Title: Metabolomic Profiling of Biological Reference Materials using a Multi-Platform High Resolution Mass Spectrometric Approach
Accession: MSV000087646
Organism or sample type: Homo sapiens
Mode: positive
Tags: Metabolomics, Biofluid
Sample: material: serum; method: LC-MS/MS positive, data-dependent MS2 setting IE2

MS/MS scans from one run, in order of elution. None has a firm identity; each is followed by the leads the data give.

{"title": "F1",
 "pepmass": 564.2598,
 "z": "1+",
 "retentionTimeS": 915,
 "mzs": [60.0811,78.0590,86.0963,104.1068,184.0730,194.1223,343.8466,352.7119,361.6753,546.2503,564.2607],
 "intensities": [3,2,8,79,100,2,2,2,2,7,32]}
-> Low-mass fragments fit 104.1068 C5H14NO+, 86.0963 C5H12N+.

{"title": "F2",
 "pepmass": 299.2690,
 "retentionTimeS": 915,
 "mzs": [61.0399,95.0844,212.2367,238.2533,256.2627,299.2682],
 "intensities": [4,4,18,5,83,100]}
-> Ion C17H35N2O2+, likely [M+H]+ of C17H34N2O2; structure open. (p = 0.72).
Possible structures for C17H34N2O2 [M+H]+ (probability): N-carbamoylhexadecanamide, CCCCCCCCCCCCCCCC(=O)NC(N)=O 28% | none of these 72%
Peak formulas, by exact mass: 95.0844: C7H11+ | 212.2367: C14H30N+ (C3H5NO2 lost) | 238.2533: C16H32N+ (CH3NO2 lost) | 256.2627: C16H34NO+ (HNCO lost) | 299.2682: C17H35N2O2+ precursor

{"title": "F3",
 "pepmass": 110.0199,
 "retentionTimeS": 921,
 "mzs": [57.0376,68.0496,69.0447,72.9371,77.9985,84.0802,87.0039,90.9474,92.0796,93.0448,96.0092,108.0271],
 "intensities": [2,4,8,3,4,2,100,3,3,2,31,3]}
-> Likely magnesium adduct ion: MgC2H4N3O+. (p = 0.92)

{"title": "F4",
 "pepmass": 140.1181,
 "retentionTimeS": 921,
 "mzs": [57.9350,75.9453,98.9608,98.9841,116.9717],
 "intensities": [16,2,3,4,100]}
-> Tentative composition C7H14N3+. This ion alone may not settle the call. Some main peaks are unassigned, so the spectrum may be mixed.

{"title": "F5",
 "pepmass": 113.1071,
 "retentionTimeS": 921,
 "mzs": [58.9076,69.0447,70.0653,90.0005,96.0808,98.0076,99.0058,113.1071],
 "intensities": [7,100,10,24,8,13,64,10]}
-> Ion C6H13N2+, likely [M+H]+ of C6H12N2; structure open. (p = 0.88).
Peak formulas, by exact mass: 69.0447: C3H5N2+ (C3H8 lost) | 70.0653: C4H8N+ (C2H5N lost) | 96.0808: C6H10N+ (NH3 lost) | 113.1071: C6H13N2+ precursor

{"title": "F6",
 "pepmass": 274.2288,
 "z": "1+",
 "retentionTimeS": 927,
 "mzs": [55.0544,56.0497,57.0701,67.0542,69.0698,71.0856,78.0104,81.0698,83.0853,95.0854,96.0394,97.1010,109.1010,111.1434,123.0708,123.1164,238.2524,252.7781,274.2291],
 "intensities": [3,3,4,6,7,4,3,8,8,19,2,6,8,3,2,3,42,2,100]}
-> Tentative composition C16H33ClN+. (p = 0.65).
Peak formulas, by exact mass: 55.0544: C4H7+ | 56.0497: C3H6N+ | 57.0701: C4H9+ | 67.0542: C5H7+ | 69.0698: C5H9+ | 71.0856: C5H11+ | 78.0104: C2H5ClN+ (C14H28 lost) | 81.0698: C6H9+ (C10H24ClN lost) | 83.0853: C6H11+ (C10H22ClN lost) | 95.0854: C7H11+ (C9H22ClN lost) | 97.1010: C7H13+ (C9H20ClN lost) | 109.1010: C8H13+ (C8H20ClN lost) | 123.1164: C9H15+ (C7H18ClN lost) | 238.2524: C16H32N+ (HCl lost) | 274.2291: C16H33ClN+ precursor

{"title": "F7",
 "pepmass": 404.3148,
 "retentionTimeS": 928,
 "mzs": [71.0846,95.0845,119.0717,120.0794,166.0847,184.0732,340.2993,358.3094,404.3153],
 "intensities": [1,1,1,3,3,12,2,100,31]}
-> Ranked ion formulas (unconfirmed): C25H42NO3+ (53% of fragment height). If right, neutral C25H41NO3, [M+H]+. Mass differences fit CH2O2 to 358.3094.

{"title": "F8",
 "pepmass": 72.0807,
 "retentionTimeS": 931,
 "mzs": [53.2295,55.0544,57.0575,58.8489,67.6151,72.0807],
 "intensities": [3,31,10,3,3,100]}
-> The ion is C4H10N+. (p = 1.00).
Peak formulas, by exact mass: 55.0544: C4H7+ (NH3 lost) | 72.0807: C4H10N+ precursor

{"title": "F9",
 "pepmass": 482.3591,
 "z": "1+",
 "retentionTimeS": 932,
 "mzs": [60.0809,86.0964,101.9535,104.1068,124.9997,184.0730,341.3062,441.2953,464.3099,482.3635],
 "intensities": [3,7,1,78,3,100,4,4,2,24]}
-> Probably LPC O-16:0, C24H52NO6P, as [M+H]+. (p = 0.88).
Peak formulas, by exact mass: 86.0964: C5H12N+ | 104.1068: C5H14NO+ | 184.0730: C5H15NO4P+ | 482.3635: C24H53NO6P+ precursor

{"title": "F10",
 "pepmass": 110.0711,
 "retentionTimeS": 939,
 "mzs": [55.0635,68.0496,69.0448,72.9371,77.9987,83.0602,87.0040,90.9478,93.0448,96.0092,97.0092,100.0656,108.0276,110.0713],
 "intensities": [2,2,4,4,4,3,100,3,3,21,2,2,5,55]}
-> Tentative composition C5H8N3+. This scan alone may not settle the call. Some main peaks are unassigned, so the spectrum may be mixed.

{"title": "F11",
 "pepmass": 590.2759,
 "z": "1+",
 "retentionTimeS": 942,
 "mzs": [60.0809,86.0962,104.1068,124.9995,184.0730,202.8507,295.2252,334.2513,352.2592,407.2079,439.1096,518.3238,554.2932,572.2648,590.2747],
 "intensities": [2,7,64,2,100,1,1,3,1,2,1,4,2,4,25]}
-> Ranked ion formulas (unconfirmed): C34H40NO8+ (78% of fragment height). Low-mass fragments fit 104.1068 C5H14NO+, 86.0962 C5H12N+.

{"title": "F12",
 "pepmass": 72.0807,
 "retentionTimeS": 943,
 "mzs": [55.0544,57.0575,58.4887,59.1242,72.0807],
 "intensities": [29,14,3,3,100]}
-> Ion C4H10N+, likely [M+H]+ of C4H9N; structure open. (p = 0.92).
Possible structures (probability): Pyrrolidine, C1CCNC1 as [M+H]+ 38% | 1-amino-2-methylpropan-2-ol, CC(C)(O)CN as [M+H-H2O]+ 5% | none of these 57%
Peak formulas, by exact mass: 55.0544: C4H7+ (NH3 lost) | 72.0807: C4H10N+ precursor

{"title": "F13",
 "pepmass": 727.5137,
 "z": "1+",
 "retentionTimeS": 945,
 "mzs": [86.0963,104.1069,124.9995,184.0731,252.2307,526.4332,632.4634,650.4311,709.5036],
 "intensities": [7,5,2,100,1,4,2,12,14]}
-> Mass differences fit H2O to 709.5036. Low-mass fragments fit 104.1069 C5H14NO+, 86.0963 C5H12N+.

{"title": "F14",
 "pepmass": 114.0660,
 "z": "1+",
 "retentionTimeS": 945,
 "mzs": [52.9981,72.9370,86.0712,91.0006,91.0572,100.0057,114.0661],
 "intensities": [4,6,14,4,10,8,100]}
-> Ion C4H8N3O+, likely [M+H]+ of C4H7N3O; structure open.

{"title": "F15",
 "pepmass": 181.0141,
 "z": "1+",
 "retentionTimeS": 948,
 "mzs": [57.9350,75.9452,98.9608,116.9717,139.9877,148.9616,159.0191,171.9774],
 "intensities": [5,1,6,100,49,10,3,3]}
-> Likely inorganic or metal-containing ion. (p = 0.80)

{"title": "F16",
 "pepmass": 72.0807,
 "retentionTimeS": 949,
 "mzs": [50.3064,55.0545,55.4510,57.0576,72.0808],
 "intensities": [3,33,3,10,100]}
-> The ion is C4H10N+. (p = 1.00).
Peak formulas, by exact mass: 55.0545: C4H7+ (NH3 lost) | 72.0808: C4H10N+ precursor

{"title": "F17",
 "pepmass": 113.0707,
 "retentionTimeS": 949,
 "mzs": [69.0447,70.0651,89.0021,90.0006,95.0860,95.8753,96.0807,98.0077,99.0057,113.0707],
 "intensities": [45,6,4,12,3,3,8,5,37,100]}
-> Ion C5H9N2O+, likely [M+H]+ of C5H8N2O; structure open.

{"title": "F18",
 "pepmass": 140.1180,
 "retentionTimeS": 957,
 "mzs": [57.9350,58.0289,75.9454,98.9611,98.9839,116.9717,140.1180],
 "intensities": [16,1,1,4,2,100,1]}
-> Tentative composition C7H14N3+. This ion alone may not settle the call. Some main peaks are unassigned, so the spectrum may be mixed.

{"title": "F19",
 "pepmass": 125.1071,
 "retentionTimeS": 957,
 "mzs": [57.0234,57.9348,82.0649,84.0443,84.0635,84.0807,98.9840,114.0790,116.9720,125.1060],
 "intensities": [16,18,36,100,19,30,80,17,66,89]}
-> Tentative composition C7H13N2+. The call may need more than this one scan.
